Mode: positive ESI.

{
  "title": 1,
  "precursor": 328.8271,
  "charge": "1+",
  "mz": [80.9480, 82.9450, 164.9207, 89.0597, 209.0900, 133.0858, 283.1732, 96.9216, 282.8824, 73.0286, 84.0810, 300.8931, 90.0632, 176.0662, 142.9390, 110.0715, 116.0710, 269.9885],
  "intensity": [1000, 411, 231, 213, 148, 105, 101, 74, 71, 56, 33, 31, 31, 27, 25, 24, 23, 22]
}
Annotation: By mass alone: 89.0597 C4H9O2+, 73.0286 C3H5O2+. Often a marker: 89.0597 (polyethylene glycol unit); isomers are possible. Retention time: 0.3 min.

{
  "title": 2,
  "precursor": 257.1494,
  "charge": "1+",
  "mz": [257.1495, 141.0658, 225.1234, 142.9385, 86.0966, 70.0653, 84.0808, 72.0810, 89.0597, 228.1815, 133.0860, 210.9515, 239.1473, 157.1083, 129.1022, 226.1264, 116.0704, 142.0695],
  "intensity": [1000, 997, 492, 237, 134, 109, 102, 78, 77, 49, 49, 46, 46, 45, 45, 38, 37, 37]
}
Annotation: Likely formula C12H20N2O4 ([M+H]+, ion C12H21N2O4+). This scan alone may not settle the call. Retention time: 0.4 min.
Fragment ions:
  70.0653 C4H8N+
  72.0810 C4H10N+
  84.0808 C5H10N+
  86.0966 C5H12N+
  89.0597 C4H9O2+
  129.1022 C6H13N2O+
  133.0860 C6H13O3+
  141.0658 C6H9N2O2+
  225.1234 C11H17N2O3+ (CH4O lost)
  257.1495 precursor

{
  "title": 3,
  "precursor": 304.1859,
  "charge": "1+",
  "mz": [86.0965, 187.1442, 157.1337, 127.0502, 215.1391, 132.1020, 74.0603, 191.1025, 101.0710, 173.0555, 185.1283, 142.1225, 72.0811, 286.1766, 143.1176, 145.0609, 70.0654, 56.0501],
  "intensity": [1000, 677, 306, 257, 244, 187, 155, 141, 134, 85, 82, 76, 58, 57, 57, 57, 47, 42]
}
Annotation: Likely formula C13H25N3O5 ([M+H]+, ion C13H26N3O5+). Retention time: 0.6 min.
Fragment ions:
  56.0501 C3H6N+
  70.0654 C4H8N+
  72.0811 C4H10N+
  74.0603 C3H8NO+
  86.0965 C5H12N+
  101.0710 C4H9N2O+
  127.0502 C5H7N2O2+
  132.1020 C6H14NO2+
  142.1225 C8H16NO+
  143.1176 C7H15N2O+
  145.0609 C5H9N2O3+
  157.1337 C8H17N2O+
  173.0555 C6H9N2O4+
  185.1283 C9H17N2O2+
  187.1442 C9H19N2O2+
  191.1025 C7H15N2O4+
  215.1391 C10H19N2O3+ (C3H7NO2 lost)
  286.1766 C13H24N3O4+ (H2O lost)
Structure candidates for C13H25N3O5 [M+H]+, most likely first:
  Ile-Ala-Thr, CCC(C)C(N)C(=O)NC(C)C(=O)NC(C(=O)O)C(C)O (0.23)
  Ile-Thr-Ala, CCC(C)C(N)C(=O)NC(C(=O)NC(C)C(=O)O)C(C)O (0.04)
  not listed (0.73)

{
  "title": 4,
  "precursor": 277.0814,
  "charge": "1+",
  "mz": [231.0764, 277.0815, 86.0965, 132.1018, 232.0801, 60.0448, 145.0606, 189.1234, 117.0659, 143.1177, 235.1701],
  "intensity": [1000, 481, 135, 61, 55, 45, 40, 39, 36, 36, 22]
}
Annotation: Tentative composition C13H13N2O5+. Retention time: 0.7 min.
Fragment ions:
  60.0448 C2H6NO+
  231.0764 C12H11N2O3+ (CH2O2 lost)
  277.0815 precursor

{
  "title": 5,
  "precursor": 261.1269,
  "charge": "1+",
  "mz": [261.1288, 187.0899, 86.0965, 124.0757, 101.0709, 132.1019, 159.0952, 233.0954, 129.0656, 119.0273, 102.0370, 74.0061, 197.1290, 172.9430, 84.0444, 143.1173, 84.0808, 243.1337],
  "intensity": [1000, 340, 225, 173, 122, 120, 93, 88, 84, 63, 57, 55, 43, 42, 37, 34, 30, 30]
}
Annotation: Precursor loses C2H4 to 233.0954. By mass alone: 132.1019 C6H14NO2+, 129.0656 C5H9N2O2+, 124.0757 C7H10NO+, 101.0709 C4H9N2O+, 86.0965 C5H12N+, 84.0808 C5H10N+, 84.0444 C4H6NO+. Often a marker: 86.0965 (leucine or isoleucine immonium); isomers are possible. Formula candidates: C11H21N2O3S+ 0.39. Retention time: 0.8 min.

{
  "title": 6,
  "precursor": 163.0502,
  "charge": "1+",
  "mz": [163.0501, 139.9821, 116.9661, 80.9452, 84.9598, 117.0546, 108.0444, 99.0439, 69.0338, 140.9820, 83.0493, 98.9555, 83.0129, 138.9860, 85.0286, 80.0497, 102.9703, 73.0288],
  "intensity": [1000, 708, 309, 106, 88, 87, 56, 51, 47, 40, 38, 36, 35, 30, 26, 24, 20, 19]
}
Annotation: By mass alone: 108.0444 C6H6NO+, 83.0493 C5H7O+, 69.0338 C4H5O+. Retention time: 1.0 min.

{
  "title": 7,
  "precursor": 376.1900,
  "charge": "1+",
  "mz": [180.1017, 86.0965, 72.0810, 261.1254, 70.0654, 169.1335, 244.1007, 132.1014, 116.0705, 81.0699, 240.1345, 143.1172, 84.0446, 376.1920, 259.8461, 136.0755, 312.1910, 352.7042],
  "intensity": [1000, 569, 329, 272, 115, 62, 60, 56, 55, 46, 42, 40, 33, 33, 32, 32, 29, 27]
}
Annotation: Likely formula C16H29N3O5S ([M+H]+, ion C16H30N3O5S+). This scan alone may not settle the call. Retention time: 1.1 min.
Fragment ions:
  70.0654 C4H8N+
  72.0810 C4H10N+
  81.0699 C6H9+
  86.0965 C5H12N+
  116.0705 C5H10NO2+
  132.1014 C6H14NO2+
  143.1172 C7H15N2O+
  169.1335 C9H17N2O+
  180.1017 C10H14NO2+
  240.1345 C11H18N3O3+
  244.1007 C11H18NO3S+
  261.1254 C11H21N2O3S+
  376.1920 precursor

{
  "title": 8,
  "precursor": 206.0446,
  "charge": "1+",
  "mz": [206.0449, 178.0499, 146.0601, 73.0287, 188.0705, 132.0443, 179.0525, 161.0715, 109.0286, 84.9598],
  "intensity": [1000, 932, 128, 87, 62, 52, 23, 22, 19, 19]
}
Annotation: Likely xanthurenic acid, O=C(O)c1cc(O)c2cccc(O)c2n1 (C10H7NO4, [M+H]+). Class: Quinolines and derivatives. Retention time: 1.1 min.
Fragment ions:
  132.0443 C8H6NO+ (C2H2O3 lost)
  178.0499 C9H8NO3+ (CO lost)
  206.0449 precursor
Structure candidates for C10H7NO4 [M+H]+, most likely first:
  xanthurenic acid, O=C(O)c1cc(O)c2cccc(O)c2n1 (0.72)
  not listed (0.28)

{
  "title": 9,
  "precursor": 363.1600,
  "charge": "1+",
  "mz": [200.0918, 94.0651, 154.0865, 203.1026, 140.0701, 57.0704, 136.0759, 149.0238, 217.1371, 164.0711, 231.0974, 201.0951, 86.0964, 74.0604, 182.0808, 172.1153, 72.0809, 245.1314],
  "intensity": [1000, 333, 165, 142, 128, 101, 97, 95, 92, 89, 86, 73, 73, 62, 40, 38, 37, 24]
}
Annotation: By mass alone: 154.0865 C8H12NO2+, 136.0759 C8H10NO+, 94.0651 C6H8N+, 86.0964 C5H12N+, 74.0604 C3H8NO+, 57.0704 C4H9+. Retention time: 1.2 min.

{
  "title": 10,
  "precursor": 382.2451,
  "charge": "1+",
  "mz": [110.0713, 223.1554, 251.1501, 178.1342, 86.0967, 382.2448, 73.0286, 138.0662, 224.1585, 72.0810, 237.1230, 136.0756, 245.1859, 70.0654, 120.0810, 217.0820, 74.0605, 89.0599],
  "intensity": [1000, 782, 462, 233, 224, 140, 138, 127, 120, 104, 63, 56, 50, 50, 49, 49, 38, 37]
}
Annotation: [M+H]+ of C18H31N5O4; a weak lead is CCC(C)C(NC(=O)C(NC(=O)C(N)Cc1cnc[nH]1)C(C)CC)C(=O)O or something close to it. Class: Polypeptides. Retention time: 1.3 min.
Fragment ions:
  70.0654 C4H8N+
  72.0810 C4H10N+
  73.0286 C3H5O2+
  86.0967 C5H12N+
  110.0713 C5H8N3+
  120.0810 C8H10N+
  136.0756 C8H10NO+
  138.0662 C6H8N3O+
  178.1342 C10H16N3+
  223.1554 C11H19N4O+
  237.1230 C12H17N2O3+
  245.1859 C12H25N2O3+
  251.1501 C12H19N4O2+
  382.2448 precursor
Structure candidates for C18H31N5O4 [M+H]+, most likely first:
  CC(C)CC(NC(=O)C(CC(C)C)NC(=O)C(N)Cc1cnc[nH]1)C(=O)O (0.16)
  CCC(C)C(NC(=O)C(CC(C)C)NC(=O)C(N)Cc1cnc[nH]1)C(=O)O (0.08)
  CCC(C)C(NC(=O)C(NC(=O)C(N)Cc1cnc[nH]1)C(C)CC)C(=O)O (0.08)
  CCC(C)C(NC(=O)C(N)Cc1cnc[nH]1)C(=O)NC(CC(C)C)C(=O)O (0.06)
  not listed (0.62)

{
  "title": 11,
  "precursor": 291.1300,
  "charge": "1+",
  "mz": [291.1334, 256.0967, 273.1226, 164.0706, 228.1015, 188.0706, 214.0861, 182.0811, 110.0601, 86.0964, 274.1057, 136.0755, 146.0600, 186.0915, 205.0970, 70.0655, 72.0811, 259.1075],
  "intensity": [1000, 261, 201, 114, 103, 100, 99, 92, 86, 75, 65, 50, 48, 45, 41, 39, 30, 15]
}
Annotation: By mass alone: 110.0601 C6H8NO+, 86.0964 C5H12N+, 72.0811 C4H10N+, 70.0655 C4H8N+. Often a marker: 86.0964 (leucine or isoleucine immonium); isomers are possible. Retention time: 1.4 min.

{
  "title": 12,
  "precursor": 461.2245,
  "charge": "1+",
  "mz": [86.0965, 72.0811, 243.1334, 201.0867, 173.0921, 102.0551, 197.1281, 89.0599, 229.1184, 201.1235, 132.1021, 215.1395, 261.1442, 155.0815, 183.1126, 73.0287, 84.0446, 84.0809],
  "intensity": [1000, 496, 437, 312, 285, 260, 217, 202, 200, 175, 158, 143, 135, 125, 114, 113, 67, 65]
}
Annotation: Likely formula C19H32N4O9 ([M+H]+, ion C19H33N4O9+). This scan alone may not settle the call. Retention time: 1.4 min.
Fragment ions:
  72.0811 C4H10N+
  73.0287 C3H5O2+
  84.0446 C4H6NO+
  84.0809 C5H10N+
  86.0965 C5H12N+
  89.0599 C4H9O2+
  102.0551 C4H8NO2+
  132.1021 C6H14NO2+
  155.0815 C7H11N2O2+
  173.0921 C7H13N2O3+
  183.1126 C9H15N2O2+
  197.1281 C10H17N2O2+
  201.0867 C8H13N2O4+
  201.1235 C9H17N2O3+
  215.1395 C10H19N2O3+
  229.1184 C10H17N2O4+
  243.1334 C11H19N2O4+
  261.1442 C11H21N2O5+

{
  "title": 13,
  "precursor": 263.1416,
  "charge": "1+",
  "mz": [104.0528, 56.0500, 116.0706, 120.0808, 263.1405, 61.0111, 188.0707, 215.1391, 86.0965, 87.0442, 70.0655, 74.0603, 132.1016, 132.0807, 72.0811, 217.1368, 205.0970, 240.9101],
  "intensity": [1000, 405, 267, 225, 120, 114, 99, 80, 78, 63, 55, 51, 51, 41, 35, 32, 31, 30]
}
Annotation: Likely formula C11H22N2O3S ([M+H]+, ion C11H23N2O3S+). Class: Carboxylic acids and derivatives. Retention time: 1.5 min.
Fragment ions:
  56.0500 C3H6N+
  61.0111 C2H5S+
  70.0655 C4H8N+
  74.0603 C3H8NO+
  86.0965 C5H12N+
  87.0442 C4H7O2+
  104.0528 C4H10NS+
  116.0706 C5H10NO2+
  120.0808 C8H10N+
  132.0807 C9H10N+
  132.1016 C6H14NO2+
  215.1391 C10H19N2O3+ (CH4S lost)
  263.1405 precursor
Structure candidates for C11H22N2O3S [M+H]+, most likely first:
  methionylisoleucine, CCC(C)C(NC(=O)C(N)CCSC)C(=O)O (0.30)
  Met-Leu, CSCCC(N)C(=O)NC(CC(C)C)C(=O)O (0.17)
  not listed (0.53)

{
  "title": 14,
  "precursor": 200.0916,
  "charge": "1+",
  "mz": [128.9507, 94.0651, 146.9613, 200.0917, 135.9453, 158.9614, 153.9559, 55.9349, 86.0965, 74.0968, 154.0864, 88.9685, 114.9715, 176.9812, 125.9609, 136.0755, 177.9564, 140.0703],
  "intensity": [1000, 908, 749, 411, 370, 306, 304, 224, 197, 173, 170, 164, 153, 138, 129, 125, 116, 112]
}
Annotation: Likely formula C9H13NO4 ([M+H]+, ion C9H14NO4+). Much of the strong signal is not assigned to this ion. Retention time: 1.6 min.

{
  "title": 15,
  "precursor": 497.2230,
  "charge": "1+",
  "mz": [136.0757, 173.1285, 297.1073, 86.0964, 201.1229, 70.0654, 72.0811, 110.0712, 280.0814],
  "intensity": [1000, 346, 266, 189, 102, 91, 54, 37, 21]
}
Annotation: Likely formula C22H32N4O9 ([M+H]+, ion C22H33N4O9+). Retention time: 1.6 min.
Fragment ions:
  70.0654 C4H8N+
  72.0811 C4H10N+
  86.0964 C5H12N+
  136.0757 C8H10NO+
  173.1285 C8H17N2O2+
  201.1229 C9H17N2O3+
  297.1073 C13H17N2O6+
Structure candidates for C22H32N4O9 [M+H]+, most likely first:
  CCC(C)C(NC(=O)C(N)CO)C(=O)NC(Cc1ccc(O)cc1)C(=O)NC(CC(=O)O)C(=O)O (0.13)
  not listed (0.87)

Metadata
Source given for the study: environmental samples
MS platform: Q Exactive
Preparation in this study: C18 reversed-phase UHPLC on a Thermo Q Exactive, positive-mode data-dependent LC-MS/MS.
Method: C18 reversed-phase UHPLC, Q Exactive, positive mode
Title: EMP 500 Metabolomics
